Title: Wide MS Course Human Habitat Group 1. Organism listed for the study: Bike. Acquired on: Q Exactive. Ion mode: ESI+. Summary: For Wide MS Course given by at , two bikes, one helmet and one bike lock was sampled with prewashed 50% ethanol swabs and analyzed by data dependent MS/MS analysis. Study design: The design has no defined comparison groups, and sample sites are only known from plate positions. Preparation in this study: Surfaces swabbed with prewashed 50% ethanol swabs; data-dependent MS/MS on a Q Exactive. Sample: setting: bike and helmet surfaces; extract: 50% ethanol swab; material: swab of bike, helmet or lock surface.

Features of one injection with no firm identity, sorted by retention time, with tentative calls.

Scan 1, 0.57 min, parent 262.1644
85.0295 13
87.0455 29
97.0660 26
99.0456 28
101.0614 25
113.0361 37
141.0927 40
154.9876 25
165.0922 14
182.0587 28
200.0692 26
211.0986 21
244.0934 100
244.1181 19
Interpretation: Tentative composition C12H24NO5+. A better scan would help confirm this. Some main peaks are unassigned, so the spectrum may be mixed.

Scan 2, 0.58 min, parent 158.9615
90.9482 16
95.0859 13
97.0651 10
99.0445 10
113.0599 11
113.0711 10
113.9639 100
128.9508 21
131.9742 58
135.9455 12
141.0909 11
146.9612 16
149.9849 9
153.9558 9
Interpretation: Likely inorganic or metal-containing ion.

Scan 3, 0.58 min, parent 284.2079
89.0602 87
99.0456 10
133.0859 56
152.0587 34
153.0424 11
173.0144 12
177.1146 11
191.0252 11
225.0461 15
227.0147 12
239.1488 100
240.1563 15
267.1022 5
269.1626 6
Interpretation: Ion C12H30NO6+, likely [M+NH4]+ of C12H26O6; structure open. Class: Organooxygen compounds. A better scan would help confirm this.
Structure candidates for C12H26O6 [M+NH4]+, most likely first: 3,6,9,12,15-Pentaoxaheptadecan-1-ol, CCOCCOCCOCCOCCOCCO (0.44) | other (0.56)
Peak assignments: 239.1488: C10H23O6+ (loss of C2H7N) | 133.0859: C6H13O3+ (loss of C6H17NO3) | 89.0602: C4H9O2+ (loss of C8H21NO4)

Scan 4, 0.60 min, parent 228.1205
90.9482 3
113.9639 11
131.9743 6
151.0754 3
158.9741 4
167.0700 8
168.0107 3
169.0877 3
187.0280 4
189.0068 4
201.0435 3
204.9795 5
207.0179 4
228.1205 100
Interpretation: The ion is C9H19NNaO4+. This ion alone may not settle the call.

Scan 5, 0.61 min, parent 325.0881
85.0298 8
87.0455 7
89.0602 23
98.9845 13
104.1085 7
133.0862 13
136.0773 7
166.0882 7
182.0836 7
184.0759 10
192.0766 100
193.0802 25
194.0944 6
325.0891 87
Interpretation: Tentative composition C13H18NaO8+. A better scan would help confirm this.
Peak assignments: 325.0891: C13H18NaO8+ (precursor) | 133.0862: C6H13O3+ (loss of C7H5NaO5) | 89.0602: C4H9O2+

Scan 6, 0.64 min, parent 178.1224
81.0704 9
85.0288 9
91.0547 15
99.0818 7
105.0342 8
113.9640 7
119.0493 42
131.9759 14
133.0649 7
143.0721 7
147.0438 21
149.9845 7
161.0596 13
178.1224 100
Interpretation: The ion is C11H16NO+.

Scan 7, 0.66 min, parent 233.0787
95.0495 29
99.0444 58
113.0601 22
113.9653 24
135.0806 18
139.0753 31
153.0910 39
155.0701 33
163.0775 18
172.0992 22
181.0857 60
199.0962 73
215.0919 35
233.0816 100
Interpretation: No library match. No formula scored well. Low-mass fragments fit 135.0806 C9H11O+, 113.0601 C6H9O2+, 99.0444 C5H7O2+, 95.0495 C6H7O+.

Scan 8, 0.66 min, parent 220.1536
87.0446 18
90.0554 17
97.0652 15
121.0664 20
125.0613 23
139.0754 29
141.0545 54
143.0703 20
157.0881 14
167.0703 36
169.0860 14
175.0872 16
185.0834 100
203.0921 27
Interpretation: Tentative composition C10H22NO4+. A better scan would help confirm this. Some main peaks are unassigned, so the spectrum may be mixed.

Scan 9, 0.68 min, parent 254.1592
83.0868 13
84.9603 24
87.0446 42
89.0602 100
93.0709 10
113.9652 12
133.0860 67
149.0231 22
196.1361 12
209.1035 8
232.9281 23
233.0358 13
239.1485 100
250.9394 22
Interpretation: Tentative composition C10H24NO6+.

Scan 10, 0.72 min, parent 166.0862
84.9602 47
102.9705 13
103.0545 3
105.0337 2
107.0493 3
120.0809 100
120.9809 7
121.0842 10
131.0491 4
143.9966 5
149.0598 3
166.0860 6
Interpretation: [M+H]+ of C9H11NO2, probably Phenylalanine, NC(Cc1ccccc1)C(=O)O.
Structure candidates for C9H11NO2 [M+H]+, most likely first: Phenylalanine, NC(Cc1ccccc1)C(=O)O (0.83) | other (0.17)
Peak assignments: 166.0860: C9H12NO2+ (precursor) | 120.0809: C8H10N+ phenylalanine immonium

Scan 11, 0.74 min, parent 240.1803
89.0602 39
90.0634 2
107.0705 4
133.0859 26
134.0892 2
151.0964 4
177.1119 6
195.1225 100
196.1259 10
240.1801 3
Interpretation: [M+NH4]+ of C10H22O5, probably 3,6,9,12-Tetraoxatetradecan-1-ol, CCOCCOCCOCCOCCO. Class: Organooxygen compounds.
Structure candidates for C10H22O5 [M+NH4]+, most likely first: 3,6,9,12-Tetraoxatetradecan-1-ol, CCOCCOCCOCCOCCO (0.73) | other (0.27)
Peak assignments: 240.1801: C10H26NO5+ (precursor) | 195.1225: C8H19O5+ (loss of C2H7N) | 177.1119: C8H17O4+ (loss of C2H9NO) | 151.0964: C6H15O4+ (loss of C4H11NO) | 107.0705: C4H11O3+ (loss of C6H15NO2) | 89.0602: C4H9O2+ (loss of C6H17NO3)

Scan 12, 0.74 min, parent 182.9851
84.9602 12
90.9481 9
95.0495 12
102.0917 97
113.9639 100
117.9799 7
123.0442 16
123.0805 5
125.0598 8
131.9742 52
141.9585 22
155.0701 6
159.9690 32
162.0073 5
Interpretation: Reads as iron adduct ion (FeC5H7N2O2+).

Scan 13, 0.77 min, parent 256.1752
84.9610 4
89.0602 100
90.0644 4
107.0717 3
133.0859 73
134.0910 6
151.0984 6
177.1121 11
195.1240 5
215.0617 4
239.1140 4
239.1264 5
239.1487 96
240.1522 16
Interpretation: [M+NH4]+ of C10H22O6, probably pentaethylene glycol, OCCOCCOCCOCCOCCO. Class: Organooxygen compounds.
Structure candidates for C10H22O6 [M+NH4]+, most likely first: pentaethylene glycol, OCCOCCOCCOCCOCCO (0.89) | other (0.11)
Peak assignments: 239.1487: C10H23O6+ (loss of NH3) | 195.1240: C8H19O5+ (loss of C2H7NO) | 177.1121: C8H17O4+ (loss of C2H9NO2) | 133.0859: C6H13O3+ (loss of C4H13NO3) | 89.0602: C4H9O2+ (loss of C6H17NO4)

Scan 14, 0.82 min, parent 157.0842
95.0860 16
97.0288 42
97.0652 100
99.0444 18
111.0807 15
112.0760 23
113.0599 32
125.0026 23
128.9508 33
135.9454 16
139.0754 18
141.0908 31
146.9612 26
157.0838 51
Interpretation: Tentative composition C6H14NaO3+. This spectrum alone may not be enough to confirm it. Some main peaks are unassigned, so the spectrum may be mixed.

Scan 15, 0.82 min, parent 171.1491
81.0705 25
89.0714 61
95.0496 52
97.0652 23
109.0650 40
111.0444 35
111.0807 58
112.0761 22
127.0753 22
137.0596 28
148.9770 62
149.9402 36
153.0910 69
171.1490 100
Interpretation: Tentative composition C9H19N2O+. A better scan would help confirm this. Some main peaks are unassigned, so the spectrum may be mixed.

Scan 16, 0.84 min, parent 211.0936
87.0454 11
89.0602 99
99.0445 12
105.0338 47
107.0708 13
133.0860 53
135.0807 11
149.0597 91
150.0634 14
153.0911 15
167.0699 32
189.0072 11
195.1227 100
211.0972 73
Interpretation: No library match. No formula scored well. Low-mass fragments fit 133.0860 C6H13O3+, 107.0708 C4H11O3+, 99.0445 C5H7O2+, 89.0602 C4H9O2+. Commonly read as 133.0860 (polyethylene glycol unit), 89.0602 (polyethylene glycol unit), though other structures fit.

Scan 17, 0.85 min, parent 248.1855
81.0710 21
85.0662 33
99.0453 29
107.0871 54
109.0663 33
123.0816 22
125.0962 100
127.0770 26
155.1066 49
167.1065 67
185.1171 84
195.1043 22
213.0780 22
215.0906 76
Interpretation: Ion C12H26NO4+, likely [M+NH4]+ of C12H22O4; structure open.
Peak assignments: 185.1171: C10H17O3+ (loss of C2H9NO) | 167.1065: C10H15O2+ (loss of C2H11NO2) | 155.1066: C9H15O2+ (loss of C3H11NO2) | 125.0962: C8H13O+ (loss of C4H13NO3) | 123.0816: C8H11O+ (loss of C4H15NO3) | 81.0710: C6H9+ (loss of C6H17NO4)

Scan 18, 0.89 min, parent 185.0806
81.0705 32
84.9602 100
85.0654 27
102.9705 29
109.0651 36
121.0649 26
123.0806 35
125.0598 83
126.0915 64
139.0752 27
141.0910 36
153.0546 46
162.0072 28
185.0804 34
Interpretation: The ion is C9H13O4+.
Peak assignments: 185.0804: C9H13O4+ (precursor) | 153.0546: C8H9O3+ (loss of CH4O) | 141.0910: C8H13O2+ (loss of CO2) | 139.0752: C8H11O2+ (loss of CH2O2) | 125.0598: C7H9O2+ (loss of C2H4O2) | 123.0806: C8H11O+ (loss of CH2O3) | 121.0649: C8H9O+ (loss of CH2O2 + H2O) | 109.0651: C7H9O+ (loss of C2H4O3) | 85.0654: C5H9O+ (loss of C4H4O3) | 81.0705: C6H9+ (loss of C3H4O4)

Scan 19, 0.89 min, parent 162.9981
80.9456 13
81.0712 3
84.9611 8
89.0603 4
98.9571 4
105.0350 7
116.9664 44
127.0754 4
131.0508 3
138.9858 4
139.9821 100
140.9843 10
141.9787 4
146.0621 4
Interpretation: Likely inorganic or metal-containing ion.

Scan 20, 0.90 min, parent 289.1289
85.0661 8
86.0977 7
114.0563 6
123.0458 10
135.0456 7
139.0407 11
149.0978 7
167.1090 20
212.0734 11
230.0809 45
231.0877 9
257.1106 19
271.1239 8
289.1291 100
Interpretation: The ion is C14H17N4O3+. A better scan would help confirm this.

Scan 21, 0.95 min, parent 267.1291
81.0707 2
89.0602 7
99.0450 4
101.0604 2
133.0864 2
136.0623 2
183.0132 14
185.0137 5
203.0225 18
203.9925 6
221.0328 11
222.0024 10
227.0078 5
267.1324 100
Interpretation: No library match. No formula scored well.

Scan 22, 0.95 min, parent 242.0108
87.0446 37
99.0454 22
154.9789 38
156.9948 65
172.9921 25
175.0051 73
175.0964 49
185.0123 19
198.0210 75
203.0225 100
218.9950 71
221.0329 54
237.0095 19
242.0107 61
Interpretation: Reads as iron adduct ion (FeC8H12NO4+). A better scan would help confirm this.

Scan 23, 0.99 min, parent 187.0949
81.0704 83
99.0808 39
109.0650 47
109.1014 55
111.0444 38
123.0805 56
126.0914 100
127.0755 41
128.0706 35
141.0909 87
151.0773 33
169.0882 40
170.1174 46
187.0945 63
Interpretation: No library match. No formula scored well. Precursor loses CH2O2 to 141.0909. Low-mass fragments fit 141.0909 C8H13O2+, 128.0706 C6H10NO2+, 127.0755 C7H11O2+, 126.0914 C7H12NO+, 123.0805 C8H11O+, 111.0444 C6H7O2+, 109.1014 C8H13+, 109.0650 C7H9O+, 99.0808 C6H11O+.

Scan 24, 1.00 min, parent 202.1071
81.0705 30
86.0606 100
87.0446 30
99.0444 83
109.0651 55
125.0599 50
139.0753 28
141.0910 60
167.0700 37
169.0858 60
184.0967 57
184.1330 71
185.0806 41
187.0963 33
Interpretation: Tentatively 4-(4-oxopentanoylamino)butanoic acid, CC(=O)CCC(=O)NCCCC(=O)O (C9H15NO4, [M+H]+).
Structure candidates for C9H15NO4 [M+H]+, most likely first: 4-(4-oxopentanoylamino)butanoic acid, CC(=O)CCC(=O)NCCCC(=O)O (0.58) | other (0.42)
Peak assignments: 185.0806: C9H13O4+ (loss of NH3) | 184.0967: C9H14NO3+ (loss of H2O) | 167.0700: C9H11O3+ (loss of H2O + NH3) | 141.0910: C8H13O2+ (loss of CH3NO2) | 139.0753: C8H11O2+ (loss of CH5NO2) | 125.0599: C7H9O2+ (loss of C2H7NO2) | 109.0651: C7H9O+ (loss of C2H7NO3) | 99.0444: C5H7O2+ (loss of C4H9NO2) | 87.0446: C4H7O2+ (loss of C5H9NO2) | 86.0606: C4H8NO+ (loss of C5H8O3) | 81.0705: C6H9+ (loss of C3H7NO4)

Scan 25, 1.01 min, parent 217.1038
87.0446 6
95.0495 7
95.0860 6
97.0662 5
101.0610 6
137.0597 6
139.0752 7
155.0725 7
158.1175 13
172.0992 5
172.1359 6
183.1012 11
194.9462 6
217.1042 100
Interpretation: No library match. No formula scored well.

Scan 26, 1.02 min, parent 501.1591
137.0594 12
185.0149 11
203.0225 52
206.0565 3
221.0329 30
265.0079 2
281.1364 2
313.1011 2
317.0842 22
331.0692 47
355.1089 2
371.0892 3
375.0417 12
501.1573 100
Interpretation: Tentative composition C20H30NaO13+. A better scan would help confirm this.

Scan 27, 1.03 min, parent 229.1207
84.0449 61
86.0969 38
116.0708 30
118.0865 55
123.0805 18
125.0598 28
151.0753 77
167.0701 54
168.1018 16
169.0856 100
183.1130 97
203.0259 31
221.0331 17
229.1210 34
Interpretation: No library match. No formula scored well. Precursor loses C6H6 to 151.0753. Low-mass fragments fit 125.0598 C7H9O2+, 123.0805 C8H11O+, 86.0969 C5H12N+, 84.0449 C4H6NO+. Commonly read as 86.0969 (leucine or isoleucine immonium), 84.0449 (glutamate or glutamine fragment), though other structures fit.

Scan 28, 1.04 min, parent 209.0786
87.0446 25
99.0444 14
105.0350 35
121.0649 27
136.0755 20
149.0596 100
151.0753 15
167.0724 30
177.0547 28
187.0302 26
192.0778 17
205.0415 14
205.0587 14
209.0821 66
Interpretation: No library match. No formula scored well. Low-mass fragments fit 99.0444 C5H7O2+, 87.0446 C4H7O2+.

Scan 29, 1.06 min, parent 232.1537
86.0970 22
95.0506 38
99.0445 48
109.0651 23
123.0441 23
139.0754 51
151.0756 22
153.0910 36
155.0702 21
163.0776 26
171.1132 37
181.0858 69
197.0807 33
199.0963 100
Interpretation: Tentative composition C11H22NO4+.
